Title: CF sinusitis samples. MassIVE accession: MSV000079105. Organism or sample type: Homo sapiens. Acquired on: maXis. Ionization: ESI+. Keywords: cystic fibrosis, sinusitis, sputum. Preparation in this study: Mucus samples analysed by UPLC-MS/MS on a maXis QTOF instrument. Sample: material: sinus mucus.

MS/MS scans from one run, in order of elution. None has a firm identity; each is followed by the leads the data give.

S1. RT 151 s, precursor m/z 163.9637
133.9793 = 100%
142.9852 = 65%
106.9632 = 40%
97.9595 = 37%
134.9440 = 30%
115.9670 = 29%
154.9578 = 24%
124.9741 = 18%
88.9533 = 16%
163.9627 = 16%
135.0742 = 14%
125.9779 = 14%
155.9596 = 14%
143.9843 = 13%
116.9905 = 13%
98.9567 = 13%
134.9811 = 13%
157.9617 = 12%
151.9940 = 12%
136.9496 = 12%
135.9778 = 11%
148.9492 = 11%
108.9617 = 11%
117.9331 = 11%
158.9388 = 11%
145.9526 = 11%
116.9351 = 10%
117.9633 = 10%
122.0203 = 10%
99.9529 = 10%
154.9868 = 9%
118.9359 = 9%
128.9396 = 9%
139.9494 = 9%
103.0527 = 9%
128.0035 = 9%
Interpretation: Likely inorganic or metal-containing ion. (p = 0.65)

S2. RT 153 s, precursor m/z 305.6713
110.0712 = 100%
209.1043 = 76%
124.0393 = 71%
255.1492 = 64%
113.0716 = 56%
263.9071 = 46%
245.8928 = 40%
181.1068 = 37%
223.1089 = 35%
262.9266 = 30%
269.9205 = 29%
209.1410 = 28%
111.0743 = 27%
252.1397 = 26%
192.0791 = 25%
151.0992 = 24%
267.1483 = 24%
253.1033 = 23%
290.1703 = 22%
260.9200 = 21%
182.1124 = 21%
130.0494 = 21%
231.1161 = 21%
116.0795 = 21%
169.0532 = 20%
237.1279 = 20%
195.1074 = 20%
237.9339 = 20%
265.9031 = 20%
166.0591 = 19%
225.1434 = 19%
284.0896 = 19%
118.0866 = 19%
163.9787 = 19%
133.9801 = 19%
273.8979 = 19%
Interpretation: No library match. Formula: undetermined.

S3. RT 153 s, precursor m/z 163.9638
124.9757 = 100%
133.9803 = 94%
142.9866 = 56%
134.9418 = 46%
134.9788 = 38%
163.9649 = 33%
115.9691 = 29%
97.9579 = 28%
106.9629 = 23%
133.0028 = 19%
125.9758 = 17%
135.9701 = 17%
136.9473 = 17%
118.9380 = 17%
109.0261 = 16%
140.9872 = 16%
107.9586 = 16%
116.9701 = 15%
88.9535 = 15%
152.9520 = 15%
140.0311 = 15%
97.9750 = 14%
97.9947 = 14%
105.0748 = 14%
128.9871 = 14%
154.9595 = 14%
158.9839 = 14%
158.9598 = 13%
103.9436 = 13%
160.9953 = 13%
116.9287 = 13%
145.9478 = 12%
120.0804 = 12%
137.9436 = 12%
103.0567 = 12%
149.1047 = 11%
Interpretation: Likely inorganic or metal-containing ion. (p = 0.80)

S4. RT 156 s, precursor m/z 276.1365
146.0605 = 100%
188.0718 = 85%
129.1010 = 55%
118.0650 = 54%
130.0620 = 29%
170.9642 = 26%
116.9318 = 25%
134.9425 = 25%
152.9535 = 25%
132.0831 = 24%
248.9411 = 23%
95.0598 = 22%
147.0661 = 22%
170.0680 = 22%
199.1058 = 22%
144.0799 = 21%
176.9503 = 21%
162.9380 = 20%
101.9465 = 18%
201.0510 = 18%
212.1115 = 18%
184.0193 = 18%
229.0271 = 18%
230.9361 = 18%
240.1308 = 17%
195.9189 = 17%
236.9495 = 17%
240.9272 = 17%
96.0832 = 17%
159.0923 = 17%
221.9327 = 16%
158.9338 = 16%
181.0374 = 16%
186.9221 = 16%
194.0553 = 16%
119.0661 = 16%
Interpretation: Likely formula C14H17N3O3 ([M+H]+, ion C14H18N3O3+). Much of the strong signal is not assigned to this ion.

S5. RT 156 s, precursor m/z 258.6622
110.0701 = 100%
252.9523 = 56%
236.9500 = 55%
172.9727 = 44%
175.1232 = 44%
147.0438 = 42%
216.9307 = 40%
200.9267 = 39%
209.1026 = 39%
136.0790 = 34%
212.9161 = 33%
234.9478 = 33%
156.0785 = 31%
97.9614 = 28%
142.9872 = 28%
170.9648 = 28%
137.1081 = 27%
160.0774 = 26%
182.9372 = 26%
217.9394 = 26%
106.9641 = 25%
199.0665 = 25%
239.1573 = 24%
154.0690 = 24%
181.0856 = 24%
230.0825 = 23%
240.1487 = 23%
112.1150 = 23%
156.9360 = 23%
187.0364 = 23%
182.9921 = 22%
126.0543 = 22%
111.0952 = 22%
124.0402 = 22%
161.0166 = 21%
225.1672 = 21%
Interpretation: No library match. Formula: undetermined.

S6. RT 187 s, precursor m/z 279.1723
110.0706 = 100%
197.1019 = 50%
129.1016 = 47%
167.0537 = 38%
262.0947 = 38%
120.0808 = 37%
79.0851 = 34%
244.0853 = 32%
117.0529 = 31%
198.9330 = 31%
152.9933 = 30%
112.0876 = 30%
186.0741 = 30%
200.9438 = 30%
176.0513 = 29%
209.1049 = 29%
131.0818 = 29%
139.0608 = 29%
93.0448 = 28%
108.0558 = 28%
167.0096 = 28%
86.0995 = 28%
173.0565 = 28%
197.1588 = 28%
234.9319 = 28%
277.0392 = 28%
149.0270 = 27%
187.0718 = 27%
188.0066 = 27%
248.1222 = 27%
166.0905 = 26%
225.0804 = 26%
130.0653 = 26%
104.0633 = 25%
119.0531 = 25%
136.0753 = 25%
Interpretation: Best ion formula, uncertain: C15H23N2O3+. Much of the strong signal is not assigned to this ion.

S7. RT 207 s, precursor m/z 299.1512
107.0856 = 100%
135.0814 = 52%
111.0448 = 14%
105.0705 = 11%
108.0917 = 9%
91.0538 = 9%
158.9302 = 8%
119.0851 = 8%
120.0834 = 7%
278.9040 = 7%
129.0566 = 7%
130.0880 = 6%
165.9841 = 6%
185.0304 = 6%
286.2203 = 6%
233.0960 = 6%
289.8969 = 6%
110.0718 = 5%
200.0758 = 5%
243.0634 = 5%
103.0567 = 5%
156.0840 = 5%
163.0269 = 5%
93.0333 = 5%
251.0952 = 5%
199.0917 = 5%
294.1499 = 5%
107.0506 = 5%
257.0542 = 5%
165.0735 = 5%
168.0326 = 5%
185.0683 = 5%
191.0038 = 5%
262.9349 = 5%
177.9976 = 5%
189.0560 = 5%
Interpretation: Best ion formula, uncertain: C15H23O6+. (p = 0.81).
Peak assignments: 91.0538 C7H7+; 93.0333 C6H5O+; 105.0705 C8H9+; 107.0506 C7H7O+; 107.0856 C8H11+; 111.0448 C6H7O2+; 135.0814 C9H11O+

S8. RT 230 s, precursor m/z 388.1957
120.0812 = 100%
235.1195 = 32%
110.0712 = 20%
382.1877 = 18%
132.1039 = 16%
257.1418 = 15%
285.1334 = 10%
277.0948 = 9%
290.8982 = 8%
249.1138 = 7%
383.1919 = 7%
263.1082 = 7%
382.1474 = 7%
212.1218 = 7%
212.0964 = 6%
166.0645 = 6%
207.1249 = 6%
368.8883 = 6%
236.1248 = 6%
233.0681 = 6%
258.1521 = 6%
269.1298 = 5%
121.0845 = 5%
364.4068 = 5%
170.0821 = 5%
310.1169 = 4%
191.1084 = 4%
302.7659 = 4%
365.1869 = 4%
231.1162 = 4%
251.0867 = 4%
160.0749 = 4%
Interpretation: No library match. Formula: undetermined.

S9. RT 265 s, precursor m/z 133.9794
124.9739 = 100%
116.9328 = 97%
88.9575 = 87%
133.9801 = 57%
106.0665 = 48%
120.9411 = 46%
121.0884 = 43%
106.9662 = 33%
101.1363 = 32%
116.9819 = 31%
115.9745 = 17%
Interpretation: Likely inorganic or metal-containing ion. (p = 0.80)

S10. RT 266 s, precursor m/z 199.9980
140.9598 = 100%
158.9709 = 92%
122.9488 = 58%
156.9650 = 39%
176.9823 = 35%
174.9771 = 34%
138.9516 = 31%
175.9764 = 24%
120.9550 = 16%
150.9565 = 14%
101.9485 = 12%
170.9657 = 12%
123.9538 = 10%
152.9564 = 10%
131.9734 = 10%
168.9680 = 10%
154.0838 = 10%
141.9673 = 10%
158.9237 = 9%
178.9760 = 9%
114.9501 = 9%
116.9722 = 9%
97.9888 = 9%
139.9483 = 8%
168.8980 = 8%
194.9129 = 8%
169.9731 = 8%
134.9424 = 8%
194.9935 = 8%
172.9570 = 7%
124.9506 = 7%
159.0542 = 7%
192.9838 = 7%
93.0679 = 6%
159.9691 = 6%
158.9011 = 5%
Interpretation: Likely inorganic or metal-containing ion. A better scan would help confirm this. (p = 0.78)

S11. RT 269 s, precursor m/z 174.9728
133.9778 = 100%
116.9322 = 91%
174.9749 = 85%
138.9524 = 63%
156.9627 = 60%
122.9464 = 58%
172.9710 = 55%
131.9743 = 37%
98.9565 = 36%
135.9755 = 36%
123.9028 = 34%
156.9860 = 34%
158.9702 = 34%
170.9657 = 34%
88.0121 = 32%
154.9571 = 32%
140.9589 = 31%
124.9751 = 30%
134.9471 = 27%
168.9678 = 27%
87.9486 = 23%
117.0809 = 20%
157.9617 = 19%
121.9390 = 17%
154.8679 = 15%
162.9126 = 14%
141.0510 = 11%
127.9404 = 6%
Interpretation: Likely inorganic or metal-containing ion. (p = 0.65)

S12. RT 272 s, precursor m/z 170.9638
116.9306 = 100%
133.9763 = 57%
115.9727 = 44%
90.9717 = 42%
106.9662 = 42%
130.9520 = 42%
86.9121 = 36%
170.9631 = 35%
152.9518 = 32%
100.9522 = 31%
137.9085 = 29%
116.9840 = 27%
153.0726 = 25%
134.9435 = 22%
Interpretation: Likely inorganic or metal-containing ion. (p = 0.65)

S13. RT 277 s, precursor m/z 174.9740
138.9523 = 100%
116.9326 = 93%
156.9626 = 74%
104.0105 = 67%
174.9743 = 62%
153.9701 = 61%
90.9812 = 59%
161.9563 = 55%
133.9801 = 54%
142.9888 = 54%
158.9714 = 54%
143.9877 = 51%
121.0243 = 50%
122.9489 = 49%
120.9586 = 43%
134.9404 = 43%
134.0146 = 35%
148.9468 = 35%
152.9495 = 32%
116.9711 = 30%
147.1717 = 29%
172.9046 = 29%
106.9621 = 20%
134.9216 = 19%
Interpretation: Likely inorganic or metal-containing ion. (p = 0.65)

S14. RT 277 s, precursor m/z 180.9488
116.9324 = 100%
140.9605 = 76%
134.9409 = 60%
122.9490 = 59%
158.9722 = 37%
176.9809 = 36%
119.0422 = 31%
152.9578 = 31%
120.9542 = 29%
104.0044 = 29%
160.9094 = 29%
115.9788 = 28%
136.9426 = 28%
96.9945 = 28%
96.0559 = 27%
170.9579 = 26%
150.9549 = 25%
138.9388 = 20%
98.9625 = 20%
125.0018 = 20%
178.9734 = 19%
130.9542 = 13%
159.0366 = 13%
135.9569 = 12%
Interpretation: Likely inorganic or metal-containing ion. (p = 0.65)

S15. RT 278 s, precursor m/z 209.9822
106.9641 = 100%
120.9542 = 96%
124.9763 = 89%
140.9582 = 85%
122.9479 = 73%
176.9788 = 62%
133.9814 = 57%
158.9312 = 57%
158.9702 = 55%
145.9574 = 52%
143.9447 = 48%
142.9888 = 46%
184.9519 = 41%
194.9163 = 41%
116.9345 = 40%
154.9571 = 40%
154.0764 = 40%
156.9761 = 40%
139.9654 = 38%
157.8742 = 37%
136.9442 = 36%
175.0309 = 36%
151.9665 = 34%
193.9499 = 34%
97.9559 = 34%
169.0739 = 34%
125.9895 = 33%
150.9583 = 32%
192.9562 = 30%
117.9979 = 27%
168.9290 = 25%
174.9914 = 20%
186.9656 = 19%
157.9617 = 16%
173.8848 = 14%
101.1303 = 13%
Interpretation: Likely inorganic or metal-containing ion. (p = 0.65)

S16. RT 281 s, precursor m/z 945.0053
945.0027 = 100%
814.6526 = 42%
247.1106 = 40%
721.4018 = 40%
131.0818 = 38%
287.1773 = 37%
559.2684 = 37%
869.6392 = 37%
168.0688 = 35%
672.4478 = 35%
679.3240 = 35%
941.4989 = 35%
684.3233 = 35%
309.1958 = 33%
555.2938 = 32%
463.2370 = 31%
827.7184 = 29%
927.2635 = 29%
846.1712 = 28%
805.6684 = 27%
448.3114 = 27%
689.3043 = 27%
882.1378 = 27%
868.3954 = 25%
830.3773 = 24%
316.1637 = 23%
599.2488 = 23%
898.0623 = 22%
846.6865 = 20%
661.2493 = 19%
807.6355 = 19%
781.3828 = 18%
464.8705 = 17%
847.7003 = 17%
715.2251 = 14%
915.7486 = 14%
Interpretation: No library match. Formula: undetermined.
